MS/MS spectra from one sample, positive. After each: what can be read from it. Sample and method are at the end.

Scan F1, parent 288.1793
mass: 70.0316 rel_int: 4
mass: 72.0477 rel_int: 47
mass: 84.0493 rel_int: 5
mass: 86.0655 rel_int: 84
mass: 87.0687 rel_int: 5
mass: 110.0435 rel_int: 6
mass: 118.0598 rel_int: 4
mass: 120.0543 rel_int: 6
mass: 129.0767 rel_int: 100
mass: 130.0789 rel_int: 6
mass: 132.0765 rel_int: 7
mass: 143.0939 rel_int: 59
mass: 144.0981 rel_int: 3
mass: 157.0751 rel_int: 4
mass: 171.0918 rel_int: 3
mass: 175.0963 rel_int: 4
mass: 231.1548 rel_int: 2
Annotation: Probably not a sample metabolite as such: magnesium adduct ion, MgC13H28O5+. Retention time: 93 s.

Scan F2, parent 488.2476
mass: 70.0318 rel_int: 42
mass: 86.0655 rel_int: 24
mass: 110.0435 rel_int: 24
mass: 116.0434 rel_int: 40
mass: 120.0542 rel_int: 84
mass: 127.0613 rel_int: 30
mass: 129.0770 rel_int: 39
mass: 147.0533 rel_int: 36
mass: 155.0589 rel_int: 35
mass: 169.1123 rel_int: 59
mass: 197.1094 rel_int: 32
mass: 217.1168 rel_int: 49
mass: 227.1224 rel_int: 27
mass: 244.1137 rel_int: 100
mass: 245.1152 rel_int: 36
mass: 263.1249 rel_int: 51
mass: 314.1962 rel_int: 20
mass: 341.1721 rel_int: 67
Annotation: No annotation. Retention time: 117 s.

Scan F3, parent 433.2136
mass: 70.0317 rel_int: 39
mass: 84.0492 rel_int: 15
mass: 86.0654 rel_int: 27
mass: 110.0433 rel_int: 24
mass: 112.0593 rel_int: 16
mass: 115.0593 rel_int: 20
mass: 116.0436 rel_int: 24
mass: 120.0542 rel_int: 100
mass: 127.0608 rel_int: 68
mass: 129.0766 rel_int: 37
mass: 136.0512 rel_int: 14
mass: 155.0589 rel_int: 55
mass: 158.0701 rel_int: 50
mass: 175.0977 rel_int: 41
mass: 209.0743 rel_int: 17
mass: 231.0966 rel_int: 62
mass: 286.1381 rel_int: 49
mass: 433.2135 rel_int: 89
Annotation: No annotation. Retention time: 95 s.

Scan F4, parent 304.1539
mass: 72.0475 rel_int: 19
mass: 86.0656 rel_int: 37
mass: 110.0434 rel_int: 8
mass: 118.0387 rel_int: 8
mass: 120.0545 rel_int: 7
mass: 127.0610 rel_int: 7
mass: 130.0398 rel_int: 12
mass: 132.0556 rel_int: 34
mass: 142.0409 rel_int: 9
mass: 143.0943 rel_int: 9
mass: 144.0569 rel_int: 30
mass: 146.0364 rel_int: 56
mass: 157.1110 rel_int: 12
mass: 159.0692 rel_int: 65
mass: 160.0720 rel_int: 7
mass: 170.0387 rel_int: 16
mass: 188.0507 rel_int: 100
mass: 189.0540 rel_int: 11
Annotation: Fragments with one fitting formula: 132.0556 C7H6N3+, 130.0398 C7H4N3+. Retention time: 98 s.

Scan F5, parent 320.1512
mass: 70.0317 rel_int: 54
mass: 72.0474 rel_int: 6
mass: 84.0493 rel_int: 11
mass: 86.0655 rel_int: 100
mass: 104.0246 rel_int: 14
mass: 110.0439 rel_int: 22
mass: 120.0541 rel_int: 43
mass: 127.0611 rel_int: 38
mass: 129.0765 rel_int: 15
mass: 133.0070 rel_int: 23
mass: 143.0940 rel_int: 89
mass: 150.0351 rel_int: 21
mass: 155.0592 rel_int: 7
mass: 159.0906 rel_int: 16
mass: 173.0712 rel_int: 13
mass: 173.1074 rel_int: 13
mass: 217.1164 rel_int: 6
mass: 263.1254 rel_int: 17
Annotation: Fragments with one fitting formula: 173.1074 C11H13N2+. Retention time: 109 s.

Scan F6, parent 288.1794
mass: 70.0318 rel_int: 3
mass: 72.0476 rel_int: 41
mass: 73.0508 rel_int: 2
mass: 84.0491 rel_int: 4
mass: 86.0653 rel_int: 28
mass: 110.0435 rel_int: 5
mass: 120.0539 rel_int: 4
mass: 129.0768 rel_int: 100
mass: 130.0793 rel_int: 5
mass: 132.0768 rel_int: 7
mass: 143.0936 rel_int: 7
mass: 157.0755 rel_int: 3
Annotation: Probably not a sample metabolite as such: magnesium adduct ion, MgC13H28O5+. Retention time: 88 s.

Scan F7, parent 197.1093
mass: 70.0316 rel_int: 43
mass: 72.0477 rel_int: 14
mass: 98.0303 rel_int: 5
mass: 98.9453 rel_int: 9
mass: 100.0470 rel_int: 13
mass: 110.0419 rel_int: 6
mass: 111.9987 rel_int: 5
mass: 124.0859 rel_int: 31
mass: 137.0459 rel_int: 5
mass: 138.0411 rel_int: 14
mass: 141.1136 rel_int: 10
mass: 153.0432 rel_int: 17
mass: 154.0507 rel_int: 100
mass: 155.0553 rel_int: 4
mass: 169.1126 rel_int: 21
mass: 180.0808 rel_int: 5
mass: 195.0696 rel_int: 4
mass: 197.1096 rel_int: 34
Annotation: Not annotated. Retention time: 84 s.

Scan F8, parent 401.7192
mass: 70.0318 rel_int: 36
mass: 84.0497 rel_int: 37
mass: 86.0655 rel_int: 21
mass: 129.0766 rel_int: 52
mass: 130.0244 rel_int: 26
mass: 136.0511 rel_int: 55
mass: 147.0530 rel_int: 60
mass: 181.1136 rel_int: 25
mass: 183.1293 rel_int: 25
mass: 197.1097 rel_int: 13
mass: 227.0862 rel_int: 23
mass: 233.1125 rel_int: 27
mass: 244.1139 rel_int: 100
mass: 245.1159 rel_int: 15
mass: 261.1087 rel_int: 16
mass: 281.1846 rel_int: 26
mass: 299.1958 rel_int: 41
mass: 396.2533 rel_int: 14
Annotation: Not annotated. Retention time: 102 s.

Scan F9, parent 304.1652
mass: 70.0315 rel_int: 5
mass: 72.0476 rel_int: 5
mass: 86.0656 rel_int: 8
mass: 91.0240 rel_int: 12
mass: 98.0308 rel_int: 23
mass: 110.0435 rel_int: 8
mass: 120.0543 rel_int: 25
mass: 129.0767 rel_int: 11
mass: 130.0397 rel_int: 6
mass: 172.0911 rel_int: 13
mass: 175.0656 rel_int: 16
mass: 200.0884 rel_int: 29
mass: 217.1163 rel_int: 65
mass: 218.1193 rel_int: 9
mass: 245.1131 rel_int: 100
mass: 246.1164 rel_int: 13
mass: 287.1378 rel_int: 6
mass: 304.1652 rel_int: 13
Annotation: Probably not a sample metabolite as such: magnesium adduct ion, MgC14H29O3Cl+. Retention time: 36 s.

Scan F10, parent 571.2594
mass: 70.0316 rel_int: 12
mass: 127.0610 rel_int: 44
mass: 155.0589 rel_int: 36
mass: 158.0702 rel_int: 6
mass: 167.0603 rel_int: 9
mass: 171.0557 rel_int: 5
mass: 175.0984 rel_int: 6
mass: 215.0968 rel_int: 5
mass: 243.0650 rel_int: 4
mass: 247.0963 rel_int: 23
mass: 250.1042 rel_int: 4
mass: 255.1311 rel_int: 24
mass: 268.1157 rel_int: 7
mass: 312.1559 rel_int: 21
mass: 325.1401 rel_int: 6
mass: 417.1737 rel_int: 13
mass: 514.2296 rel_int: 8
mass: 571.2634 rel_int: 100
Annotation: Candidate ion formulas, none certain: C29H39N4O6S+ (score 0.12, explains 87%). Retention time: 58 s.

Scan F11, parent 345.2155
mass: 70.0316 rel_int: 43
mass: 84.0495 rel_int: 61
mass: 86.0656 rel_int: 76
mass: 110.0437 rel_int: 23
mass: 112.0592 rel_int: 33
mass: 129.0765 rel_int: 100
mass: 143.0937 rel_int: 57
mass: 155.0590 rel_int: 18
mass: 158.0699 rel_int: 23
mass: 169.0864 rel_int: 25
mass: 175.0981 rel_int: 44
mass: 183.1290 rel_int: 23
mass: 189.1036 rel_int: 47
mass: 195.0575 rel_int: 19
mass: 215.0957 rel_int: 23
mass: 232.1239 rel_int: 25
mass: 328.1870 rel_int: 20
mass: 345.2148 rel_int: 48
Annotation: Losses from the precursor: NH3 to 328.1870. Fragments with one fitting formula: 169.0864 C9H13O3+. Retention time: 21 s.

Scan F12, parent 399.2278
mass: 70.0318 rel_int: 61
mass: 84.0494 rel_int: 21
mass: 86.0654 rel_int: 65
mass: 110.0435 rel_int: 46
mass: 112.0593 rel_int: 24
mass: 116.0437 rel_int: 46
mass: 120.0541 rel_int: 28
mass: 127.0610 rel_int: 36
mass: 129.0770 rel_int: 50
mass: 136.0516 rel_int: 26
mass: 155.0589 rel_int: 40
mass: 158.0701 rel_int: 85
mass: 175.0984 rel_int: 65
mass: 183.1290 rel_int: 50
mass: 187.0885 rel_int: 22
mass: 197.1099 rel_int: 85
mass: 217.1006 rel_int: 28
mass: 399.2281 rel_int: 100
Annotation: Unknown. Retention time: 50 s.

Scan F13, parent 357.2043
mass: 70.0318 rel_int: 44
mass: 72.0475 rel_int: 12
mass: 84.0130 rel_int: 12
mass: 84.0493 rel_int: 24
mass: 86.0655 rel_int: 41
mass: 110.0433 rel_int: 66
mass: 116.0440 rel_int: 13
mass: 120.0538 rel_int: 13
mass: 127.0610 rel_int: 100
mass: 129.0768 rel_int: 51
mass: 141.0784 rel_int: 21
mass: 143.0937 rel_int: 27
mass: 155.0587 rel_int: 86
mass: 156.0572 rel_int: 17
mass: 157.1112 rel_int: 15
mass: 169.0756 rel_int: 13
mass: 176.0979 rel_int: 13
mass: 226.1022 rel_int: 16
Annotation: Not annotated. Retention time: 76 s.

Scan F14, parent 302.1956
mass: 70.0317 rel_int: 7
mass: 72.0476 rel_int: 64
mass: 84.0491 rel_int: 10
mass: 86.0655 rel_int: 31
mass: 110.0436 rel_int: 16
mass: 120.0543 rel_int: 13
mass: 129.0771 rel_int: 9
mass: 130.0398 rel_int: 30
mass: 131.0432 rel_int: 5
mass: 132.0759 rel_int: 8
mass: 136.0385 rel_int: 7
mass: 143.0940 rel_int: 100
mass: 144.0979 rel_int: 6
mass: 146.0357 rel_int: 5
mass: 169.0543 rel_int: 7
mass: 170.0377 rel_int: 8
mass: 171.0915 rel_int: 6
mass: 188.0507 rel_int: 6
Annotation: Fragments with one fitting formula: 171.0915 C11H11N2+, 130.0398 C7H4N3+. Retention time: 87 s.

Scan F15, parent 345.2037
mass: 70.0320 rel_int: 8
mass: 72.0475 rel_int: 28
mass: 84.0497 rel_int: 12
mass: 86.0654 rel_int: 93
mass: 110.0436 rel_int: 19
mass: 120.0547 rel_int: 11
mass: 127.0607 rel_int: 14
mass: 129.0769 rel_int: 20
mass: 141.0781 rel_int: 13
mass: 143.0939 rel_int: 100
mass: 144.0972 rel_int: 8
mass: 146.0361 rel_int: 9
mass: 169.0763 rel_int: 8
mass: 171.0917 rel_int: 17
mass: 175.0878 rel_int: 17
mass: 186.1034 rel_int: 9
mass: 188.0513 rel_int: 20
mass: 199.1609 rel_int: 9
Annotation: Fragments with one fitting formula: 171.0917 C11H11N2+. Retention time: 90 s.

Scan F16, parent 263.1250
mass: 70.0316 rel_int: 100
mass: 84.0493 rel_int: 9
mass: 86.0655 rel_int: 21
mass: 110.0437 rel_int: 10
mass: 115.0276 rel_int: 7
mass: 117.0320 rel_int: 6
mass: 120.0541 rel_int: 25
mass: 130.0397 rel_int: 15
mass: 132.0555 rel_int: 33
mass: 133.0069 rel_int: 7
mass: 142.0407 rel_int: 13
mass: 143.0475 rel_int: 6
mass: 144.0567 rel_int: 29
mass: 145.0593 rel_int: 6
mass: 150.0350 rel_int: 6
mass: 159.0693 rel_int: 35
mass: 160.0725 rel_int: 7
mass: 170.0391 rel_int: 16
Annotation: Fragments with one fitting formula: 132.0555 C7H6N3+, 130.0397 C7H4N3+. Retention time: 43 s.

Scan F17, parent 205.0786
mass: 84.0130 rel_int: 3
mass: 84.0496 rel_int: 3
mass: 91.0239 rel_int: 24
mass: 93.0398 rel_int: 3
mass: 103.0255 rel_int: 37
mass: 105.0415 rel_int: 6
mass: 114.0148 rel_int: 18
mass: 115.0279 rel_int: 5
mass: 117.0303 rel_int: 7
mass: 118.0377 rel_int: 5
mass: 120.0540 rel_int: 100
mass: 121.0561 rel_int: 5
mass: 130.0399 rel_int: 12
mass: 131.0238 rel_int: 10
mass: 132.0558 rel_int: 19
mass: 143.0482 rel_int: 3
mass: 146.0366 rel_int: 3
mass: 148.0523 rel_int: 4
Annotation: Losses from the precursor: C3H9NO2 to 114.0148. Retention time: 81 s.

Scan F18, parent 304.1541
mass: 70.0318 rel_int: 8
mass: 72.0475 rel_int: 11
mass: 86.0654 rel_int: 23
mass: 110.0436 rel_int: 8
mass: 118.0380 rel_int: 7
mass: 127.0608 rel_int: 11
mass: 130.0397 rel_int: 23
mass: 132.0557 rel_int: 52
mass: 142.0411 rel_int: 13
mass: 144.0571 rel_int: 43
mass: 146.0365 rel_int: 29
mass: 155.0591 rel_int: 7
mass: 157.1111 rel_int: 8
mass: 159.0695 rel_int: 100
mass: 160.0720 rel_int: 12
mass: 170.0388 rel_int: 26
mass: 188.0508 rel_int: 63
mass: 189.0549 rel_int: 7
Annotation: Fragments with one fitting formula: 132.0557 C7H6N3+, 130.0397 C7H4N3+. Retention time: 103 s.

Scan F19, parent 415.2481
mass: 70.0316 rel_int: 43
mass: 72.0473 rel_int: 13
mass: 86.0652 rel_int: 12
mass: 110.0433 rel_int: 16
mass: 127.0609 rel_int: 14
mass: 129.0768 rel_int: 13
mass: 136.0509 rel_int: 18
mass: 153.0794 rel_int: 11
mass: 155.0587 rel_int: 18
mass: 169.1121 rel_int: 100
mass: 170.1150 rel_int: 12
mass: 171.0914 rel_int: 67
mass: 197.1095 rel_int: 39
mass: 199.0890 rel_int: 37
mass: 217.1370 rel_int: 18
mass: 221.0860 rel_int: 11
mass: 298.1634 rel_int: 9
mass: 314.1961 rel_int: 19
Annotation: Fragments with one fitting formula: 171.0914 C11H11N2+. Retention time: 94 s.

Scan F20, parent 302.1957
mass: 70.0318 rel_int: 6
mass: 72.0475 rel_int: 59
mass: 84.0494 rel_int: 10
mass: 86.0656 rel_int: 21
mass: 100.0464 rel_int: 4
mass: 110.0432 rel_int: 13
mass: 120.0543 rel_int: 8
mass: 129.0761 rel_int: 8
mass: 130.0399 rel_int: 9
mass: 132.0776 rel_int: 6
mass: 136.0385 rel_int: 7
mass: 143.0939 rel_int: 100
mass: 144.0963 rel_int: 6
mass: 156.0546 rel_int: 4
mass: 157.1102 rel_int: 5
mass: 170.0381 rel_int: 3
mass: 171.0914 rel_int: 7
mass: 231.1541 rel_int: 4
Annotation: Fragments with one fitting formula: 171.0914 C11H11N2+, 130.0399 C7H4N3+. Retention time: 86 s.

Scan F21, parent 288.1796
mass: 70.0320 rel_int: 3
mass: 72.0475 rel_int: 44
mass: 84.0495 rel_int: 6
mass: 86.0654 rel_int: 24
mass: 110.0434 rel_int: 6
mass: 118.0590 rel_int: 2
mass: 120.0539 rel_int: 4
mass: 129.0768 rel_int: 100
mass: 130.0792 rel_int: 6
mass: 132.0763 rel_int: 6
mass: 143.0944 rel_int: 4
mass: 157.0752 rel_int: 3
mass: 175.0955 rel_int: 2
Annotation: Probably not a sample metabolite as such: magnesium adduct ion, MgC13H28O5+. Retention time: 87 s.

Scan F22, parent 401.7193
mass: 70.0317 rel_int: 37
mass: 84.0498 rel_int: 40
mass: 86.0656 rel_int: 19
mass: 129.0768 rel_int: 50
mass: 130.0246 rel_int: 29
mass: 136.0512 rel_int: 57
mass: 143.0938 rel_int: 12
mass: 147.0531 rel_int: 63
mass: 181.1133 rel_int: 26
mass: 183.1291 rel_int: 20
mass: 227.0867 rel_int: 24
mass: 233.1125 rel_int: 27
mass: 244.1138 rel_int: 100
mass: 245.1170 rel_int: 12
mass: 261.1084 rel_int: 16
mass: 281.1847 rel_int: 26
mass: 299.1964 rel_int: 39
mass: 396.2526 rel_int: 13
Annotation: Unknown. Retention time: 105 s.

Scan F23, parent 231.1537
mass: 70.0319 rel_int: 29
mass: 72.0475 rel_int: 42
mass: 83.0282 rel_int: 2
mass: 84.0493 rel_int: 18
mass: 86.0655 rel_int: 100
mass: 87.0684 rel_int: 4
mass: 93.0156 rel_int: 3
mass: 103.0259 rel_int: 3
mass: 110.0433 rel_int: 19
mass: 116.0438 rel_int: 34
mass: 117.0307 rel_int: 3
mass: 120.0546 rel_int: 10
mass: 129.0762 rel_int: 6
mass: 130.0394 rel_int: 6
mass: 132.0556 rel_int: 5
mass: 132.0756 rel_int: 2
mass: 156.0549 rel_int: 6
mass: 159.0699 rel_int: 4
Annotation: Unassigned. Retention time: 33 s.

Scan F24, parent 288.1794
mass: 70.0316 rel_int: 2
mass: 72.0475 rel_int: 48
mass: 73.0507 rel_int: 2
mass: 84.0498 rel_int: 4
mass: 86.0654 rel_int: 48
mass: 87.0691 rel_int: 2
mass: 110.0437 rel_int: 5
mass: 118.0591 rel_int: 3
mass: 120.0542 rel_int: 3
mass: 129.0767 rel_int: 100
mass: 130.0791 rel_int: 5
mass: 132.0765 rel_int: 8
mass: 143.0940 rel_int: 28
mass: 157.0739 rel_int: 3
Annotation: Probably not a sample metabolite as such: magnesium adduct ion, MgC13H28O5+. Retention time: 90 s.

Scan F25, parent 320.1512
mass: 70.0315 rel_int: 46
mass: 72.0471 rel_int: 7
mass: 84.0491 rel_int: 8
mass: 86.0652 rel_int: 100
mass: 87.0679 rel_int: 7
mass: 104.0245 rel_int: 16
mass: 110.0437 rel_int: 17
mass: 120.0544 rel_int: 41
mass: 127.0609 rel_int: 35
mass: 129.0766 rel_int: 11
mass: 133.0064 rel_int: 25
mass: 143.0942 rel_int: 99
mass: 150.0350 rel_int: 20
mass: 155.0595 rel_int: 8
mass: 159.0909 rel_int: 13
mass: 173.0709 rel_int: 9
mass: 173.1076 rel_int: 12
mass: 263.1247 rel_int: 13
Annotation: Fragments with one fitting formula: 173.1076 C11H13N2+, 159.0909 C10H11N2+. Retention time: 108 s.

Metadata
Organism or sample type: Paenibacillus
MS platform: impact HD
Study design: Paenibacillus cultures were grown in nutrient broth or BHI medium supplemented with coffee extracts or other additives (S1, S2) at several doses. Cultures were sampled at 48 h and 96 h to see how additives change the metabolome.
Time: 48 h
Material: bacterial culture extract
Treatment: coffee extract
Medium: Nutrient Broth
Title: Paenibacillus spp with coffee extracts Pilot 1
Tags: Paenibacillus, Coffee
